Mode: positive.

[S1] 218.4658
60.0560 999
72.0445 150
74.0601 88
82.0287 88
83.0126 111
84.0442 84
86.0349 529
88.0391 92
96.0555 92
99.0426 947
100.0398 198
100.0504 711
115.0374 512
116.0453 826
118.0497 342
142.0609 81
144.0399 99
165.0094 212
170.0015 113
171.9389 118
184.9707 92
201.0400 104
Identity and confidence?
No confident formula. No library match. Retention 1.2 min.

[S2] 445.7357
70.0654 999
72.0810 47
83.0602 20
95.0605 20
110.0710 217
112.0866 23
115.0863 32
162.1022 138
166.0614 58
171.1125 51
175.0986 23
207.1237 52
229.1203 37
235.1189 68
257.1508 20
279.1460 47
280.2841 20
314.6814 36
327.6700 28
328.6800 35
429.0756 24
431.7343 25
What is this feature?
Fragments with one fitting formula: 171.1125 C8H15N2O2+, 162.1022 C9H12N3+, 110.0710 C5H8N3+, 70.0654 C4H8N+. Commonly read as 110.0710 (histidine immonium), 70.0654 (proline immonium), though other structures fit. No confident formula. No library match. Retention 1.2 min.

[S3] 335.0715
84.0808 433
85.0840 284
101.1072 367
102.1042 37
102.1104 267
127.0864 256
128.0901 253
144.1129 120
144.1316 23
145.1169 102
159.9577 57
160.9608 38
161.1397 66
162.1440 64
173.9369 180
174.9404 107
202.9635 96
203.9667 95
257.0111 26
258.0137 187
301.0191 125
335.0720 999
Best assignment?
Fragments with one fitting formula: 127.0864 C6H11N2O+, 101.1072 C5H13N2+, 84.0808 C5H10N+. Commonly read as 84.0808 (lysine or pipecolate immonium), though other structures fit. No confident formula. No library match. Retention 1.3 min.

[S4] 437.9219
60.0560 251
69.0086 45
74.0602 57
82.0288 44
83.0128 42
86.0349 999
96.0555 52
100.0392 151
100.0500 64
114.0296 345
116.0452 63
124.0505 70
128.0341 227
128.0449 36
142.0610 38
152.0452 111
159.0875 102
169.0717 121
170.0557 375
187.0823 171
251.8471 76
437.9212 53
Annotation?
Fragments with one fitting formula: 170.0557 C6H8N3O3+, 169.0717 C6H9N4O2+, 152.0452 C6H6N3O2+, 128.0341 C5H6NO3+, 124.0505 C5H6N3O+, 100.0500 C3H6N3O+, 100.0392 C4H6NO2+, 96.0555 C4H6N3+, 74.0602 C3H8NO+. No confident formula. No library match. Retention 1.2 min.

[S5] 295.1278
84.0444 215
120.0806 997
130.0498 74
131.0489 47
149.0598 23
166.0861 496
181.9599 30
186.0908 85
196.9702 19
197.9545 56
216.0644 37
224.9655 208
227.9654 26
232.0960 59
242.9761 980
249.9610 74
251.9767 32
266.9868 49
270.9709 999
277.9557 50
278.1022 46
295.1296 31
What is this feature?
Best ion formula, uncertain: C14H19N2O5+. Retention 1.3 min.

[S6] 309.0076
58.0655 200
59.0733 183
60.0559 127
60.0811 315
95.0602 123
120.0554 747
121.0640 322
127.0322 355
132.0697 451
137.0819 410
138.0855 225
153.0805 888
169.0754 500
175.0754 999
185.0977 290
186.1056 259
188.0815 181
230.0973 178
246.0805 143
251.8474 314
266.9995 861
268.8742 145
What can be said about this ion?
Fragments with one fitting formula: 95.0602 C5H7N2+, 60.0811 C3H10N+, 58.0655 C3H8N+. No confident formula. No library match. Retention 1.6 min.

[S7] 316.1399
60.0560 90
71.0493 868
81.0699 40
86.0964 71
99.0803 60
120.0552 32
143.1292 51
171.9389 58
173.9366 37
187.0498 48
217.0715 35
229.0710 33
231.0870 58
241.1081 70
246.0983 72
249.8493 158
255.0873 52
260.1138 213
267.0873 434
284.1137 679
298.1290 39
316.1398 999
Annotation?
Ion C15H18N5O3+, likely [M+H]+ of C15H17N5O3; structure open. Retention 1.6 min.
Peaks: m/z 71.0493 C4H7O+; m/z 81.0699 C6H9+; m/z 86.0964 C5H12N+; m/z 99.0803 C6H11O+; m/z 187.0498 C10H7N2O2+; m/z 231.0870 C11H11N4O2+ (C4H7NO lost); m/z 241.1081 C13H13N4O+ (C2H5NO2 lost); m/z 246.0983 C11H12N5O2+ (C4H6O lost); m/z 255.0873 C13H11N4O2+ (C2H7NO lost); m/z 260.1138 C12H14N5O2+ (C3H4O lost); m/z 267.0873 C14H11N4O2+ (CH7NO lost); m/z 284.1137 C14H14N5O2+ (CH4O lost); m/z 298.1290 C15H16N5O2+ (H2O lost); m/z 316.1398 C15H18N5O3+ precursor

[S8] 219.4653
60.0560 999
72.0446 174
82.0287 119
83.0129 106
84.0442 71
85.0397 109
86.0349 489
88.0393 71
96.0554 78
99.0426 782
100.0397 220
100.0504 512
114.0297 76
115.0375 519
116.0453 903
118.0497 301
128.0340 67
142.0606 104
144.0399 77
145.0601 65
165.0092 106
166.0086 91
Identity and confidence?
No confident formula. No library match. Retention 1.2 min.

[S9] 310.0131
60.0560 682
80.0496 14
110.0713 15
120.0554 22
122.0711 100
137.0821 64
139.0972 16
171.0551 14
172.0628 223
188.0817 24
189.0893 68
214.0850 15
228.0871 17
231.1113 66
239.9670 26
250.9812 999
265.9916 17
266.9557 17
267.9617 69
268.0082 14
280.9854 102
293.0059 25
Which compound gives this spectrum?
No confident formula. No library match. Retention 1.3 min.

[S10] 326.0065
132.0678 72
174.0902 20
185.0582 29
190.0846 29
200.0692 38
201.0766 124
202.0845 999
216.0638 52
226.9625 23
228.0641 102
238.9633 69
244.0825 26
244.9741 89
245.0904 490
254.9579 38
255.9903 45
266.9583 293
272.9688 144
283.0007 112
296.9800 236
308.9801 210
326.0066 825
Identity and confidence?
Neutral losses: NH3 to 308.9801, HNCO to 283.0007. No confident formula. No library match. Retention 1.4 min.

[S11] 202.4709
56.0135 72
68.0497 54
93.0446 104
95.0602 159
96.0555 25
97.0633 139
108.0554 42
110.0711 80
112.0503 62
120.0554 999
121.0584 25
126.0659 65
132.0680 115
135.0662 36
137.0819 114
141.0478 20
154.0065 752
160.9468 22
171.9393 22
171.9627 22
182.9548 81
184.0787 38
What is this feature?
No confident formula. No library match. Retention 1.5 min.

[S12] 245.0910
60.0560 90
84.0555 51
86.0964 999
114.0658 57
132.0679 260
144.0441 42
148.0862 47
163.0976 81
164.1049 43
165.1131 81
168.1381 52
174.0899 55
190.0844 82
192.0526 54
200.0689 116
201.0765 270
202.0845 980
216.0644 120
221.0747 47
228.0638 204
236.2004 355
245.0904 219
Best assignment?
Neutral losses: NH3 to 228.0638, HNCO to 202.0845, CH3NO to 200.0689. Fragments with one fitting formula: 165.1131 C8H13N4+, 163.0976 C8H11N4+, 114.0658 C4H8N3O+, 86.0964 C5H12N+, 84.0555 C3H6N3+. Commonly read as 86.0964 (leucine or isoleucine immonium), though other structures fit. No confident formula. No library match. Retention 1.5 min.

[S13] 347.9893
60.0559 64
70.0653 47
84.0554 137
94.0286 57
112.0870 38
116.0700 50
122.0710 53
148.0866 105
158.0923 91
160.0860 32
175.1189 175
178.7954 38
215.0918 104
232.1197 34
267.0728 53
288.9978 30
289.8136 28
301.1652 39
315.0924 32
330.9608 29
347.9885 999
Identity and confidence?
Fragments with one fitting formula: 122.0710 C6H8N3+, 116.0700 C5H10NO2+, 112.0870 C5H10N3+, 94.0286 C5H4NO+, 84.0554 C3H6N3+, 70.0653 C4H8N+. Commonly read as 70.0653 (proline immonium), though other structures fit. No confident formula. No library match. Retention 1.3 min.

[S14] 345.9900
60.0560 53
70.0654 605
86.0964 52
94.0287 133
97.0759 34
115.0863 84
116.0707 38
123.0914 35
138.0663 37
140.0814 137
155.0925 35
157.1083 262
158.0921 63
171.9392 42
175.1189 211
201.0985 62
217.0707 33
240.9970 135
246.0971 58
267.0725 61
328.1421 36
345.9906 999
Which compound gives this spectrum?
Fragments with one fitting formula: 140.0814 C6H10N3O+, 138.0663 C6H8N3O+, 123.0914 C7H11N2+, 116.0707 C5H10NO2+, 115.0863 C5H11N2O+, 97.0759 C5H9N2+, 94.0287 C5H4NO+, 86.0964 C5H12N+, 70.0654 C4H8N+. Commonly read as 70.0654 (proline immonium), though other structures fit. No confident formula. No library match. Retention 1.4 min.

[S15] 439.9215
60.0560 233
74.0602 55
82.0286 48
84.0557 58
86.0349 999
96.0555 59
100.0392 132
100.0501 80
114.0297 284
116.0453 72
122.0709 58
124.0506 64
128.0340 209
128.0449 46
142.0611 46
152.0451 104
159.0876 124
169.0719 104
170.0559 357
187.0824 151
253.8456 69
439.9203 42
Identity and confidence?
Fragments with one fitting formula: 170.0559 C6H8N3O3+, 169.0719 C6H9N4O2+, 152.0451 C6H6N3O2+, 128.0340 C5H6NO3+, 124.0506 C5H6N3O+, 122.0709 C6H8N3+, 100.0501 C3H6N3O+, 100.0392 C4H6NO2+, 96.0555 C4H6N3+, 84.0557 C3H6N3+, 74.0602 C3H8NO+. No confident formula. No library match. Retention 1.3 min.

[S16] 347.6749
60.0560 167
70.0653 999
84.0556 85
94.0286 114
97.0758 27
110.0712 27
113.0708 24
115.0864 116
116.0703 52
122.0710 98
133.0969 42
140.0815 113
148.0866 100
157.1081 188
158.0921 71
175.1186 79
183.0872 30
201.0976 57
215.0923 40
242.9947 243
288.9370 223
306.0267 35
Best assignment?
Fragments with one fitting formula: 140.0815 C6H10N3O+, 122.0710 C6H8N3+, 116.0703 C5H10NO2+, 115.0864 C5H11N2O+, 94.0286 C5H4NO+, 84.0556 C3H6N3+, 70.0653 C4H8N+. Commonly read as 70.0653 (proline immonium), though other structures fit. No confident formula. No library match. Retention 1.5 min.

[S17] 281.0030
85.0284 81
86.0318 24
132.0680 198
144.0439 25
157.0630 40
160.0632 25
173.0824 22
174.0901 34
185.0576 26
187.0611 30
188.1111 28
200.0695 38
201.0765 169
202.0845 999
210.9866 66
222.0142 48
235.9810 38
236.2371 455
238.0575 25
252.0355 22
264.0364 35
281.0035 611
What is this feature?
Best ion formula, uncertain: C10H10BrN4O+. Another ion of the same compound would help confirm this. Retention 1.2 min.
Peaks: m/z 132.0680 C8H8N2+•; m/z 201.0765 C10H9N4O+ (HBr lost); m/z 202.0845 C10H10N4O+•; m/z 210.9866 C8H8BrN2+ (C2H2N2O lost); m/z 281.0035 C10H10BrN4O+ precursor

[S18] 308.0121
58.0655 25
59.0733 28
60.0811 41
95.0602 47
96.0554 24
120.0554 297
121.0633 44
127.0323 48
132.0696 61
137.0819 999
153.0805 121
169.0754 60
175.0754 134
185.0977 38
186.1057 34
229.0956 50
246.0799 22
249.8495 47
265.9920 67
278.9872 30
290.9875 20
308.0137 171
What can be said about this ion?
Best ion formula, uncertain: C11H11BrN5O+. Retention 1.5 min.
Peaks: m/z 95.0602 C5H7N2+; m/z 120.0554 C6H6N3+; m/z 137.0819 C6H9N4+; m/z 265.9920 C10H9BrN3O+ (CH2N2 lost); m/z 308.0137 C11H11BrN5O+ precursor

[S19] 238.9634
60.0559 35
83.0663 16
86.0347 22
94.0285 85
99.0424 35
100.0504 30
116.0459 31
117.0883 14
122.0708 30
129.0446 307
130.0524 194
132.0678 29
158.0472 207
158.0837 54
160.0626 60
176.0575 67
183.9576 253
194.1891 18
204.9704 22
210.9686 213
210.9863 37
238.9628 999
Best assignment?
Neutral losses: CO to 210.9686. No confident formula. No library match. Retention 1.3 min.

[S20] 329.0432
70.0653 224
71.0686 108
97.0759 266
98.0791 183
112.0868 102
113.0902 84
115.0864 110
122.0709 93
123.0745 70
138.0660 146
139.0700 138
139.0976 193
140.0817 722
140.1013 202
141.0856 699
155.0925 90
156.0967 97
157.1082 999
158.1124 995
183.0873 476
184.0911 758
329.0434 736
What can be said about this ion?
Ion C11H15BrN5O2+, likely [M+H]+ of C11H14BrN5O2; structure open. What was isolated is the M+1 isotope of that ion. Retention 1.5 min.

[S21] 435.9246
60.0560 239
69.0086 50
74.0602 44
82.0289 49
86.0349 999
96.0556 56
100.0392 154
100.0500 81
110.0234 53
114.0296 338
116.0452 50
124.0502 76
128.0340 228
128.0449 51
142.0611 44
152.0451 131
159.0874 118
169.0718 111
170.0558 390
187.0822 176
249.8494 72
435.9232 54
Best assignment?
Best ion formula, uncertain: C11H12Br2N5O4+. Retention 1.3 min.
Peaks: m/z 69.0086 C2HN2O+; m/z 74.0602 C3H8NO+; m/z 82.0289 C4H4NO+; m/z 96.0556 C4H6N3+; m/z 100.0392 C4H6NO2+; m/z 100.0500 C3H6N3O+; m/z 110.0234 C5H4NO2+; m/z 114.0296 C3H4N3O2+; m/z 116.0452 C3H6N3O2+; m/z 124.0502 C5H6N3O+; m/z 128.0340 C5H6NO3+; m/z 128.0449 C4H6N3O2+; m/z 142.0611 C5H8N3O2+; m/z 152.0451 C6H6N3O2+; m/z 159.0874 C5H11N4O2+; m/z 169.0718 C6H9N4O2+; m/z 170.0558 C6H8N3O3+; m/z 187.0822 C6H11N4O3+; m/z 249.8494 C5H2Br2NO+; m/z 435.9232 C11H12Br2N5O4+ precursor

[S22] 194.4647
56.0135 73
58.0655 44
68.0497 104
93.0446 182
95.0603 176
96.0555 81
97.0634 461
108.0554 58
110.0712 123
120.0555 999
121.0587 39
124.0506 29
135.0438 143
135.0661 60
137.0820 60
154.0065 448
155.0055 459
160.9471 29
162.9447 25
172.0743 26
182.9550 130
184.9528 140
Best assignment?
No confident formula. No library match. Retention 1.5 min.

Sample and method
Source given for the study: environmental samples
Mass spectrometer: Q Exactive
Run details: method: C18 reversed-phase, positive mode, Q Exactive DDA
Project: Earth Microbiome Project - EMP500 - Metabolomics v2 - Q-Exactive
